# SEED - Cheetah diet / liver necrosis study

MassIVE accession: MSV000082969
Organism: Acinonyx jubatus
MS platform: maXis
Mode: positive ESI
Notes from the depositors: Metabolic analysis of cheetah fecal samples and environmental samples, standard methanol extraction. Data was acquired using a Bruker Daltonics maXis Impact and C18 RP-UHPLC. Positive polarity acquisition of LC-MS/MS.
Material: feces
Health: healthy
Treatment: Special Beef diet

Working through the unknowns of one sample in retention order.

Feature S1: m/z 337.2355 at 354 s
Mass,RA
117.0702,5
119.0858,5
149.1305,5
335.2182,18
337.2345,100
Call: Tentative composition C18H34NaO4+.

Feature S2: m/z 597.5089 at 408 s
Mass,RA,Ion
97.1010,35,C7H13+
111.1165,33,C8H15+
147.1167,24,C11H15+
165.1273,34,C11H17O+
175.1504,22,
179.1423,24,
193.1583,24,C13H21O+
245.2261,77,C18H29+
263.2364,100,
281.2474,41,C18H33O2+
Call: Composition C36H69O6+; not identified further. Class: Fatty Acyls.

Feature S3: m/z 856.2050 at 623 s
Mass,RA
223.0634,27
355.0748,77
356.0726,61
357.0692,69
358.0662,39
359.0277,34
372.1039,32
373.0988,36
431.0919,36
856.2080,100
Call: No confident formula. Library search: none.
